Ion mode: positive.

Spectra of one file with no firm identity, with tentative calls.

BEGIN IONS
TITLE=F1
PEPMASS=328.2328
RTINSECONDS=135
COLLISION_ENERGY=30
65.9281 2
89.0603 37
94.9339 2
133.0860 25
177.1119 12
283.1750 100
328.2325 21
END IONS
Best ion formula, uncertain: C14H34NO7+.

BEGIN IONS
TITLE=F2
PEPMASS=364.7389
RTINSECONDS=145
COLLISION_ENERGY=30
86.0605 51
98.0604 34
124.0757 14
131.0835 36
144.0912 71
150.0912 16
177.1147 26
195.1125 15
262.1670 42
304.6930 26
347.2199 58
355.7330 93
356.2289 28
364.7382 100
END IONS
By mass alone: 124.0757 C7H10NO+, 98.0604 C5H8NO+, 86.0605 C4H8NO+. No confident formula. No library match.

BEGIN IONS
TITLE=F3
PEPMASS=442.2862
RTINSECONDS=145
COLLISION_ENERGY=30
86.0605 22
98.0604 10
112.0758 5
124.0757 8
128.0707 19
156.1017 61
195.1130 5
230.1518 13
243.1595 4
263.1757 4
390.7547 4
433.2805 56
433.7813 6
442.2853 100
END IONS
By mass alone: 128.0707 C6H10NO2+, 124.0757 C7H10NO+, 112.0758 C6H10NO+, 98.0604 C5H8NO+, 86.0605 C4H8NO+. No confident formula. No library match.

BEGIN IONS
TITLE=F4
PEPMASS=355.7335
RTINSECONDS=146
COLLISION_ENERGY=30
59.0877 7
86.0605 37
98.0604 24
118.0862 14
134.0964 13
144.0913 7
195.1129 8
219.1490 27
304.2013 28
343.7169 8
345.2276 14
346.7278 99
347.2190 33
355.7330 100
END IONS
By mass alone: 134.0964 C9H12N+, 118.0862 C5H12NO2+, 98.0604 C5H8NO+, 86.0605 C4H8NO+. No confident formula. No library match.

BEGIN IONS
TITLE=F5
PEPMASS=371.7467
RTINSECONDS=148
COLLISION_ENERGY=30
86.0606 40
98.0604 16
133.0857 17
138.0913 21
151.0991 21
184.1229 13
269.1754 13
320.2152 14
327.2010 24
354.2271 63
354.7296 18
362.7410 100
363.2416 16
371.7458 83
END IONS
By mass alone: 138.0913 C8H12NO+, 98.0604 C5H8NO+, 86.0606 C4H8NO+. No confident formula. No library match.

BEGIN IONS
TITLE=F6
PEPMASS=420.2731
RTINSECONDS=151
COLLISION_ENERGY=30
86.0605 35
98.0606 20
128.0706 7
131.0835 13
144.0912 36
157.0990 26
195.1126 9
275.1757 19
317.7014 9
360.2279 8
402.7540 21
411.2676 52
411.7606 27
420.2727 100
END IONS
By mass alone: 128.0706 C6H10NO2+, 98.0606 C5H8NO+, 86.0605 C4H8NO+. No confident formula. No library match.

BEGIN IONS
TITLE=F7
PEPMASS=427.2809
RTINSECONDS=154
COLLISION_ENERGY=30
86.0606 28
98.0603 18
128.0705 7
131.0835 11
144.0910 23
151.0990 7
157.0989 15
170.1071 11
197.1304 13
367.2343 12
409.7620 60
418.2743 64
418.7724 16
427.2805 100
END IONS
By mass alone: 128.0705 C6H10NO2+, 98.0603 C5H8NO+, 86.0606 C4H8NO+. No confident formula. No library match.

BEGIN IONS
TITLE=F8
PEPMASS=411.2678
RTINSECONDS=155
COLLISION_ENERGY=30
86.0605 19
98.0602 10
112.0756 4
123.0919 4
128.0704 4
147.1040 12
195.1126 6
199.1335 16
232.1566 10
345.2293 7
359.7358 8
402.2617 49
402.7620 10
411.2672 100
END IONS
By mass alone: 123.0919 C7H11N2+, 112.0756 C6H10NO+, 98.0602 C5H8NO+, 86.0605 C4H8NO+. No confident formula. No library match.

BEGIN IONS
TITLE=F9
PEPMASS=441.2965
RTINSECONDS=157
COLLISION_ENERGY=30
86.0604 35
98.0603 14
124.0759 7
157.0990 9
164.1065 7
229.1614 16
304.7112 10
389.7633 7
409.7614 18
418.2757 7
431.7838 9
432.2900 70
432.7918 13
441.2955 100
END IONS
By mass alone: 124.0759 C7H10NO+, 98.0603 C5H8NO+, 86.0604 C4H8NO+. No confident formula. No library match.

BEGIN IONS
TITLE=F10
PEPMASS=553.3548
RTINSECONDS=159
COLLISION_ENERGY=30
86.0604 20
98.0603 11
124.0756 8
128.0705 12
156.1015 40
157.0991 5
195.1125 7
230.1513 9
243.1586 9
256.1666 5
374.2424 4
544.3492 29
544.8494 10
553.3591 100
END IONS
By mass alone: 124.0756 C7H10NO+, 98.0603 C5H8NO+, 86.0604 C4H8NO+. No confident formula. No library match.

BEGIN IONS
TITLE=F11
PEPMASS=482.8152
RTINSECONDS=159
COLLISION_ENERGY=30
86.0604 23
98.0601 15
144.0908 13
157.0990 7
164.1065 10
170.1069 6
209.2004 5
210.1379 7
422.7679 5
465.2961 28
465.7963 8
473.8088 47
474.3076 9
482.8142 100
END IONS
By mass alone: 98.0601 C5H8NO+, 86.0604 C4H8NO+. No confident formula. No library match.

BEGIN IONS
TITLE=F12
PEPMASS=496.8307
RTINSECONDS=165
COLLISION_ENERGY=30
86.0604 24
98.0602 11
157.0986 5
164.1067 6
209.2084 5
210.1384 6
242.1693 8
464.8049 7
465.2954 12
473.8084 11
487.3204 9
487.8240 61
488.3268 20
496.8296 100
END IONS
Mass differences fit CH4O to 464.8049. By mass alone: 98.0602 C5H8NO+, 86.0604 C4H8NO+. No confident formula. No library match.

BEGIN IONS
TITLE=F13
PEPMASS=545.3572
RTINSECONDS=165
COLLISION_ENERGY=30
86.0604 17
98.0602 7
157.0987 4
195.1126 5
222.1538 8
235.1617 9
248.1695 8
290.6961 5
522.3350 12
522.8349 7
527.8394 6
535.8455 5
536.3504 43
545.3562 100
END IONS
By mass alone: 98.0602 C5H8NO+, 86.0604 C4H8NO+. No confident formula. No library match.

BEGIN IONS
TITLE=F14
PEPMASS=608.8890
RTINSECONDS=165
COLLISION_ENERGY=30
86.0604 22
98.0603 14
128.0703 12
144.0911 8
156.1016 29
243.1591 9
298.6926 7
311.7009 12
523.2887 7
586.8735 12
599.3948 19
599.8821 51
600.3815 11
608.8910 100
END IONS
By mass alone: 98.0603 C5H8NO+, 86.0604 C4H8NO+. No confident formula. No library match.

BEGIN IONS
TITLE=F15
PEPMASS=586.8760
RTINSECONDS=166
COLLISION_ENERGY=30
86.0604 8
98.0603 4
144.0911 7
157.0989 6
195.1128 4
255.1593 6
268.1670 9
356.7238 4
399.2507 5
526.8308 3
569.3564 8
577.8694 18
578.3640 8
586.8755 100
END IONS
By mass alone: 98.0603 C5H8NO+, 86.0604 C4H8NO+. No confident formula. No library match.

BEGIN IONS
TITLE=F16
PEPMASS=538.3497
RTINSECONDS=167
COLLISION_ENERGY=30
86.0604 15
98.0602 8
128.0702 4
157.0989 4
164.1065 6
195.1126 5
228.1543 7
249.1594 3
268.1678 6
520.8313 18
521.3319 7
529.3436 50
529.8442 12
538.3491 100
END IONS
By mass alone: 98.0602 C5H8NO+, 86.0604 C4H8NO+. No confident formula. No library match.

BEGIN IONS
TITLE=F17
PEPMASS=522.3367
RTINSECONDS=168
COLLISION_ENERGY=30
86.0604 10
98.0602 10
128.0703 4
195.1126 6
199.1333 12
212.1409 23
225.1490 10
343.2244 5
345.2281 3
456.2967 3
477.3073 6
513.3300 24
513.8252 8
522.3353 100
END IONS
By mass alone: 98.0602 C5H8NO+, 86.0604 C4H8NO+. No confident formula. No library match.

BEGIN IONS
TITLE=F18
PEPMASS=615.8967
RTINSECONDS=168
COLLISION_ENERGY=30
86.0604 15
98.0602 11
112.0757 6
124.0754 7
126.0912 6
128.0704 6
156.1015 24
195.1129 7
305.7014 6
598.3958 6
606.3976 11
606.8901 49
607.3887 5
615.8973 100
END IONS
By mass alone: 112.0757 C6H10NO+, 98.0602 C5H8NO+, 86.0604 C4H8NO+. No confident formula. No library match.

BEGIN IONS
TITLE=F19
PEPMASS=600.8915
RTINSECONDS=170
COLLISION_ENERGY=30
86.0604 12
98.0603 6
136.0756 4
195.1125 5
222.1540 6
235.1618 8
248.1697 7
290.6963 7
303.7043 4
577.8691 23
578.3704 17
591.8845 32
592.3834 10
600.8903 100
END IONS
By mass alone: 98.0603 C5H8NO+, 86.0604 C4H8NO+. No confident formula. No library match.

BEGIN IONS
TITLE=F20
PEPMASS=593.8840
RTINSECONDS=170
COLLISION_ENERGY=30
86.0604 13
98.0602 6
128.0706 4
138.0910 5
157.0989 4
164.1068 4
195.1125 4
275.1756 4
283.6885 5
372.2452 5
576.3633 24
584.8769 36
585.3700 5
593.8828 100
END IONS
By mass alone: 128.0706 C6H10NO2+, 98.0602 C5H8NO+, 86.0604 C4H8NO+. No confident formula. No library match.

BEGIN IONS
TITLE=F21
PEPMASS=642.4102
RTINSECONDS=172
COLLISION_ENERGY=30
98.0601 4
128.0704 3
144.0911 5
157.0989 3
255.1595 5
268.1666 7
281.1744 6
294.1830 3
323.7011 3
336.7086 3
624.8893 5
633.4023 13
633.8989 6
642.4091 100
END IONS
By mass alone: 98.0601 C5H8NO+. No confident formula. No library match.

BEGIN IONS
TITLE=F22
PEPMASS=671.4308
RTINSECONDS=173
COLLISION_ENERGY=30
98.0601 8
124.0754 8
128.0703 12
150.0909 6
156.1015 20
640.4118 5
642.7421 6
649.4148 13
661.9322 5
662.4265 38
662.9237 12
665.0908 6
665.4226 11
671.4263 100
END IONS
By mass alone: 98.0601 C5H8NO+. No confident formula. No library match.

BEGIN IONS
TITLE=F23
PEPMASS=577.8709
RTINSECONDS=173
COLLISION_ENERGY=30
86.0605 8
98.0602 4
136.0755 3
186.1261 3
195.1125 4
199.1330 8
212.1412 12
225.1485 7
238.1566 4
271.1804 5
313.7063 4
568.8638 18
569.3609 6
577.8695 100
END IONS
By mass alone: 98.0602 C5H8NO+, 86.0605 C4H8NO+. No confident formula. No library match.

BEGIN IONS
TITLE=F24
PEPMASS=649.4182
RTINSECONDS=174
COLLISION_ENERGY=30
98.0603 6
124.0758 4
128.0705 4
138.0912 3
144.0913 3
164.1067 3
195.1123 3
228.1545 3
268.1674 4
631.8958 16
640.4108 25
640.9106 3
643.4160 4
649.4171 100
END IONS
By mass alone: 124.0758 C7H10NO+, 98.0603 C5H8NO+. No confident formula. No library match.

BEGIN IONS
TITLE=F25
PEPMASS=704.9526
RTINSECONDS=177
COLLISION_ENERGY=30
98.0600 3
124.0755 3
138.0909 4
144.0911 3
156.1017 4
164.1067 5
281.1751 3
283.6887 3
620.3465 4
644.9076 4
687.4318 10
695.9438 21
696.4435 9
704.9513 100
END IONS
By mass alone: 98.0600 C5H8NO+. No confident formula. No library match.

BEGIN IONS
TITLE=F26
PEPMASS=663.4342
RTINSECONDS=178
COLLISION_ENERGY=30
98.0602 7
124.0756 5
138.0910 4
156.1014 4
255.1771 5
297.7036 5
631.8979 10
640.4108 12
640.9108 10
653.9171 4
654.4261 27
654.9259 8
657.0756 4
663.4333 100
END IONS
By mass alone: 124.0756 C7H10NO+, 98.0602 C5H8NO+. No confident formula. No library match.

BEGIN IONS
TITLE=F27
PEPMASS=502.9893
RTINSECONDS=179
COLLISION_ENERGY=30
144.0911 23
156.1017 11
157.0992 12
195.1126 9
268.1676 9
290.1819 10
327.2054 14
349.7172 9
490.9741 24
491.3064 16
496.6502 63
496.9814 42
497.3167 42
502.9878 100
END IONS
No confident formula. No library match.

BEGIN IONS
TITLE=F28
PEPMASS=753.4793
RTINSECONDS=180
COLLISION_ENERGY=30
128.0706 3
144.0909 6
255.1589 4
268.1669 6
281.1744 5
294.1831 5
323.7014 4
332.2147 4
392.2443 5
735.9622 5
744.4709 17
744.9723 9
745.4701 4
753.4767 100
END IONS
By mass alone: 128.0706 C6H10NO2+. No confident formula. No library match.

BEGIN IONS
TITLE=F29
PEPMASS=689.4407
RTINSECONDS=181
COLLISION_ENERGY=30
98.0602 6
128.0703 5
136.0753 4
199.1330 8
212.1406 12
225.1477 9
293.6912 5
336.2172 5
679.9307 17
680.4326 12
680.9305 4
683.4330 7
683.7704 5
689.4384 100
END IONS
By mass alone: 98.0602 C5H8NO+. No confident formula. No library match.
